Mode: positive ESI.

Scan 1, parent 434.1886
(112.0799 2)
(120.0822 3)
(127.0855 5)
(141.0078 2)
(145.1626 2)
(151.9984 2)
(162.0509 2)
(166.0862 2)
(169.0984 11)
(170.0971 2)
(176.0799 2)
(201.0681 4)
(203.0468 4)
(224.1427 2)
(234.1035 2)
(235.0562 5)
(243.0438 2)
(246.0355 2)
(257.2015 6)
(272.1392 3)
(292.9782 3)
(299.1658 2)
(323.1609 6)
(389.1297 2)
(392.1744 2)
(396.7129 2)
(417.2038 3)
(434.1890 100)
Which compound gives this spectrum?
Losses from the precursor: C2H7N to 389.1297. Low-mass fragments fit 166.0862 C9H12NO2+. Formula: undetermined. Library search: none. Retention time: 0.6 min.

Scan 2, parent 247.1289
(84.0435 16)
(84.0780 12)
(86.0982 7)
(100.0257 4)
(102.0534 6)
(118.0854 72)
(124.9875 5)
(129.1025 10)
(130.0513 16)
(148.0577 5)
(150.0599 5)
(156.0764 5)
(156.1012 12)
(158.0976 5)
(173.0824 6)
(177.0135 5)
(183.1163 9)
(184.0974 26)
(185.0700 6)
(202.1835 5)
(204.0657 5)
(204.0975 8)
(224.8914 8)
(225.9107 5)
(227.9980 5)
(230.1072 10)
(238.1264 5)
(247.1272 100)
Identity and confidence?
C10H19N2O5+; most likely C10H18N2O5 as [M+H]+. No structure assigned. Likely class: Carboxylic acids and derivatives. (p = 0.82). Retention time: 0.6 min.
Peak assignments: 247.1272 C10H19N2O5+ precursor | 156.1012 C8H14NO2+ (C2H5NO3 lost) | 130.0513 C8H6N2+• | 129.1025 C6H13N2O+ | 118.0854 C5H12NO2+ | 84.0435 C4H6NO+
Structure candidates for C10H18N2O5 [M+H]+, most likely first: gamma-glutamylvaline, CC(C)C(NC(=O)CCC(N)C(=O)O)C(=O)O 31% | 2-amino-5-[[(1S)-1-carboxybutyl]amino]-5-oxopentanoic acid, CCCC(NC(=O)CCC(N)C(=O)O)C(=O)O 22% | H-glu-val-oh, CC(C)C(NC(=O)C(N)CCC(=O)O)C(=O)O 4% | other 43%

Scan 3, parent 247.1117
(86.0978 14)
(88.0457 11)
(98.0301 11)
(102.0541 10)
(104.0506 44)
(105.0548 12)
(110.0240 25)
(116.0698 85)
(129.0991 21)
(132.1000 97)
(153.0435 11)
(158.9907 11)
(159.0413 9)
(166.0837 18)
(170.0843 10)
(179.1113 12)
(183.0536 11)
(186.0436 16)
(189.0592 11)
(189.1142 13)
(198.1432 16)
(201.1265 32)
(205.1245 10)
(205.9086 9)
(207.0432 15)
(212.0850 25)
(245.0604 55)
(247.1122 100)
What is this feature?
Ion formula probably C10H19N2O3S+. A better scan would help confirm this. Retention time: 1.0 min.

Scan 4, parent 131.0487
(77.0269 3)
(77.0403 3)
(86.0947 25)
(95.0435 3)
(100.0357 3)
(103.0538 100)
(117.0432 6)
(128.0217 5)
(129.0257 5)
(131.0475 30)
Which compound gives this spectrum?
Losses from the precursor: CO to 103.0538. Low-mass fragments fit 103.0538 C8H7+. Formula: undetermined. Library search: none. Retention time: 0.7 min.

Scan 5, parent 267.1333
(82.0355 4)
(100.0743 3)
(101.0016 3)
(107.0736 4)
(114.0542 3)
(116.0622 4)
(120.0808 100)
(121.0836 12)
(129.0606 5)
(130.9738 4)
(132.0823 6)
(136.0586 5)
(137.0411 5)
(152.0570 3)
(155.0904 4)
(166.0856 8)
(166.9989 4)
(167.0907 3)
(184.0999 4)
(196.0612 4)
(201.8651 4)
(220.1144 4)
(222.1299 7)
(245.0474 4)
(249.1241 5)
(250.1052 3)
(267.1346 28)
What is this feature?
C13H19N2O4+; most likely C13H18N2O4 as [M+H]+. No structure assigned. Likely class: Carboxylic acids and derivatives. (p = 0.82). Retention time: 0.7 min.
Peak assignments: 267.1346 C13H19N2O4+ precursor | 166.0856 C9H12NO2+ | 120.0808 C8H10N+

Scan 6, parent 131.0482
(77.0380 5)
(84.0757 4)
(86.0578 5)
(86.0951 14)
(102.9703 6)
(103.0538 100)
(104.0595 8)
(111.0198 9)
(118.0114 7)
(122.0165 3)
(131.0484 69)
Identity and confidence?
Losses from the precursor: CO to 103.0538. Low-mass fragments fit 103.0538 C8H7+, 77.0380 C6H5+. Formula: undetermined. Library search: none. Retention time: 0.7 min.

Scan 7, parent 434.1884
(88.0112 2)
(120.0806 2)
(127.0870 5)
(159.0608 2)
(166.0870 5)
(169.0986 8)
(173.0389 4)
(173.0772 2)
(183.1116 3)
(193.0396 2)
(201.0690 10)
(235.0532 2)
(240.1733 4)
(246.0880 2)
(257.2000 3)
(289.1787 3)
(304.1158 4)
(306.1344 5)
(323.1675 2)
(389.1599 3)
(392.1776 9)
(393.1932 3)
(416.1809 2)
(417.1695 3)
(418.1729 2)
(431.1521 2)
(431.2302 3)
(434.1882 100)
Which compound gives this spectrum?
Losses from the precursor: C2H2O to 392.1776. Low-mass fragments fit 120.0806 C8H10N+. Often a marker: 120.0806 (phenylalanine immonium); isomers are possible. Formula: undetermined. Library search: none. Retention time: 0.7 min.

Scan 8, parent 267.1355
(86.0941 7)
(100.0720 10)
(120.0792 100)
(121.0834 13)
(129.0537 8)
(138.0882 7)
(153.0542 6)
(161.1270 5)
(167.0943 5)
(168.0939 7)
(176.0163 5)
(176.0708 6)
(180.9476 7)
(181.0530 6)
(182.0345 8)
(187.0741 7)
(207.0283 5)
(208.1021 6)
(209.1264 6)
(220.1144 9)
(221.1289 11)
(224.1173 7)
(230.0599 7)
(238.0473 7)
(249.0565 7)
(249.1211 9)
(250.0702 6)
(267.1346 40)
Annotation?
Losses from the precursor: CH2O2 to 221.1289. Low-mass fragments fit 153.0542 C8H9O3+. Formula: undetermined. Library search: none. Retention time: 0.7 min.

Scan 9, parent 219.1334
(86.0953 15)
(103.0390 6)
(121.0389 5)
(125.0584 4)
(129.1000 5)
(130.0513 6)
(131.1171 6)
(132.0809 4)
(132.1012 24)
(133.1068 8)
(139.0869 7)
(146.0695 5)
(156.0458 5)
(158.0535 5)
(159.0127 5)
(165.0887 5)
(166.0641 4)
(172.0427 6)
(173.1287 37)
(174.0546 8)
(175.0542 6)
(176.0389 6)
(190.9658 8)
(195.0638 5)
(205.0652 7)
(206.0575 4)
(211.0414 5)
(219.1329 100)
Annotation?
C9H19N2O4+; most likely C9H18N2O4 as [M+H]+. No structure assigned. Retention time: 0.7 min.

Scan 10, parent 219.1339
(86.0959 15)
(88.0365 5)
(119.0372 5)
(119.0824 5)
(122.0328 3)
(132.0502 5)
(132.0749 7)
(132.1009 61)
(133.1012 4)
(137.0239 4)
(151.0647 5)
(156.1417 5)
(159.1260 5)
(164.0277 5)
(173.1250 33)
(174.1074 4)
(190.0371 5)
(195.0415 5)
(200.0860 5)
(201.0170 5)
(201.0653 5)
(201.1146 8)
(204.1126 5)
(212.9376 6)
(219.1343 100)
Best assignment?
[M+H]+ of C9H18N2O4; a weak lead is Serylleucine, CC(C)CC(NC(=O)C(N)CO)C(=O)O or something close to it. Likely class: Carboxylic acids and derivatives. (p = 0.52). Retention time: 0.7 min.
Peak assignments: 219.1343 C9H19N2O4+ precursor | 132.1009 C6H14NO2+ (C3H5NO2 lost) | 86.0959 C5H12N+
Structure candidates for C9H18N2O4 [M+H]+, most likely first: Serylleucine, CC(C)CC(NC(=O)C(N)CO)C(=O)O 52% | CC(C)CC(NC(=O)C(O)CN)C(=O)O 8% | Ser-Ile, CCC(C)C(NC(=O)C(N)CO)C(=O)O 4% | other 36%

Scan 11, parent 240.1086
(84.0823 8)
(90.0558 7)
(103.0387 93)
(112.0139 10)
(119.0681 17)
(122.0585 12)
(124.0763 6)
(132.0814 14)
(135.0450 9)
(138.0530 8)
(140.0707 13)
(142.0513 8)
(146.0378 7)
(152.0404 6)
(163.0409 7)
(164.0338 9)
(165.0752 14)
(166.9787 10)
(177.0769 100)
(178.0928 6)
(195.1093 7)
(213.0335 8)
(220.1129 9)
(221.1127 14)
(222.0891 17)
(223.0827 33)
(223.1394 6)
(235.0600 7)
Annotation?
Ion formula probably C9H14N5O3+. (p = 0.65). Retention time: 0.9 min.
Peak assignments: 223.0827 C9H11N4O3+ (NH3 lost) | 177.0769 C8H9N4O+ (CH5NO2 lost) | 140.0707 C7H10NO2+ | 122.0585 C5H6N4+• | 112.0139 C3H2N3O2+ | 103.0387 C4H7O3+

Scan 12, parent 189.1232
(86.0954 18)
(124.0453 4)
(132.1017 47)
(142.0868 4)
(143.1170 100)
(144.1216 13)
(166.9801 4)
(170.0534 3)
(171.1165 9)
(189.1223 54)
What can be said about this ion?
[M+H]+ of C8H16N2O3; probably Gly-Leu, CC(C)CC(NC(=O)CN)C(=O)O or a near isomer. Likely class: Carboxylic acids and derivatives. A better scan would help confirm this. (p = 0.76). Retention time: 0.8 min.
Peak assignments: 189.1223 C8H17N2O3+ precursor | 143.1170 C7H15N2O+ (CH2O2 lost) | 132.1017 C6H14NO2+ (C2H3NO lost) | 86.0954 C5H12N+
Structure candidates for C8H16N2O3 [M+H]+, most likely first: Gly-Leu, CC(C)CC(NC(=O)CN)C(=O)O 76% | Gly-Ile, CCC(C)C(NC(=O)CN)C(=O)O 3% | other 21%

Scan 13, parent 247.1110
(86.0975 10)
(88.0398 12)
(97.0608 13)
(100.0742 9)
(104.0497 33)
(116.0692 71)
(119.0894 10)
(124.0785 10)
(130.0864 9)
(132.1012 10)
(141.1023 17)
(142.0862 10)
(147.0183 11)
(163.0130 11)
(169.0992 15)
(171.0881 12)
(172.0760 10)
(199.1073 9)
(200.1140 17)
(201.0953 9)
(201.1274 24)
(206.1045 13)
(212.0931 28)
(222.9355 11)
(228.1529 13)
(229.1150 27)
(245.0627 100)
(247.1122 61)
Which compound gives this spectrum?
Ion formula probably C10H19N2O3S+. A better scan would help confirm this. Retention time: 1.0 min.

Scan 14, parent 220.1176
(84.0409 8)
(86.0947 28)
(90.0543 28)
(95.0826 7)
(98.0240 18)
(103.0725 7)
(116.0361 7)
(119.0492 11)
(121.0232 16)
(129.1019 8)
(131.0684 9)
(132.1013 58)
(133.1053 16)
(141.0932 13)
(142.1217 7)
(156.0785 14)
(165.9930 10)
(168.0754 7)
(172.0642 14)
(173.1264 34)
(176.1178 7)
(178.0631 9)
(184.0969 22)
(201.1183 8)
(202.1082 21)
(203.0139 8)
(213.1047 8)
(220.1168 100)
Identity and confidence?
[M+H]+ of C9H17NO5; best candidate, uncertain: pantothenic acid, CC(C)(CO)C(O)C(=O)NCCC(=O)O. Retention time: 0.9 min.

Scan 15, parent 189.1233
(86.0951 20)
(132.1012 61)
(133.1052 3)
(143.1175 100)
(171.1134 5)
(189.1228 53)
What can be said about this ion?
C8H17N2O3+; most likely C8H16N2O3 as [M+H]+. No structure assigned. A better scan would help confirm this. (p = 0.93). Retention time: 0.9 min.
Peak assignments: 189.1228 C8H17N2O3+ precursor | 143.1175 C7H15N2O+ (CH2O2 lost) | 132.1012 C6H14NO2+ (C2H3NO lost) | 86.0951 C5H12N+
Structure candidates for C8H16N2O3 [M+H]+, most likely first: Gly-Ile, CCC(C)C(NC(=O)CN)C(=O)O 15% | other 85%

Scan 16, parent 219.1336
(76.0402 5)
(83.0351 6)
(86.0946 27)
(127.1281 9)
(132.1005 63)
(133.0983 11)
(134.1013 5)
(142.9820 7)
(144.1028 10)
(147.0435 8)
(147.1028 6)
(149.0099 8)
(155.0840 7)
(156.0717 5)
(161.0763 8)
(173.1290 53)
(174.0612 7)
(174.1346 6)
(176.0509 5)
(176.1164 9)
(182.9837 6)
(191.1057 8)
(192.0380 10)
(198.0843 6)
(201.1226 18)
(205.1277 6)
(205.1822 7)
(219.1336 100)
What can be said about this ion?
[M+H]+ of C9H18N2O4; a weak lead is Serylleucine, CC(C)CC(NC(=O)C(N)CO)C(=O)O or something close to it. Retention time: 0.8 min.

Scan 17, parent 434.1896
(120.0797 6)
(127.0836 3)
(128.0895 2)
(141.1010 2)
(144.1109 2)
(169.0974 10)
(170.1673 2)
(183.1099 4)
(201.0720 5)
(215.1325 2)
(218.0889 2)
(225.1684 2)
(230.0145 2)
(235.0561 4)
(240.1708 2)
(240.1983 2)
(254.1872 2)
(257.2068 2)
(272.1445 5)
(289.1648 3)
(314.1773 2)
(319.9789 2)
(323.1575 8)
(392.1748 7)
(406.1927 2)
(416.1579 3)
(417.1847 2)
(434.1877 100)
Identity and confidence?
Losses from the precursor: CO to 406.1927. Low-mass fragments fit 120.0797 C8H10N+. Often a marker: 120.0797 (phenylalanine immonium); isomers are possible. Formula: undetermined. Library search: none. Retention time: 0.7 min.

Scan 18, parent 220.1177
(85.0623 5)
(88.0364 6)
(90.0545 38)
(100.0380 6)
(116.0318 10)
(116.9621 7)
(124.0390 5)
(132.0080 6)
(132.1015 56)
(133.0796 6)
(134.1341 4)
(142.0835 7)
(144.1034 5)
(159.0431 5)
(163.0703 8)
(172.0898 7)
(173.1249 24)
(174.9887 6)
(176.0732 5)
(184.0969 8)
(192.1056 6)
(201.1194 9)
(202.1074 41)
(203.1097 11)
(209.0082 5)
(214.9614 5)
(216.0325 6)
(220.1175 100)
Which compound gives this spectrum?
[M+H]+ of C9H17NO5; best candidate, uncertain: pantothenic acid, CC(C)(CO)C(O)C(=O)NCCC(=O)O. (p = 0.58). Retention time: 0.8 min.
Peak assignments: 220.1175 C9H18NO5+ precursor | 202.1074 C9H16NO4+ (H2O lost) | 184.0969 C9H14NO3+ (2 H2O lost) | 132.1015 C6H14NO2+ (C3H4O3 lost) | 124.0390 C6H6NO2+ (C3H12O3 lost) | 100.0380 C4H6NO2+ | 90.0545 C3H8NO2+
Structure candidates for C9H17NO5 [M+H]+, most likely first: pantothenic acid, CC(C)(CO)C(O)C(=O)NCCC(=O)O 58% | other 42%

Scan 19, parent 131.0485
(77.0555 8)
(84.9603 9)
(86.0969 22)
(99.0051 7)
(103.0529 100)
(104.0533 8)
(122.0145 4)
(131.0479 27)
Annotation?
Losses from the precursor: CO to 103.0529. Low-mass fragments fit 103.0529 C8H7+. Formula: undetermined. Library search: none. Retention time: 0.7 min.

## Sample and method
Sample origin: Homo sapiens
Acquired on: maXis impact HD
Sample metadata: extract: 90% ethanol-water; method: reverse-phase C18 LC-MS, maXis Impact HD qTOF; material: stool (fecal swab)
Project: American Gut Phase 1 - Metabolomics
Keywords: human, stool, fecal, metabolome
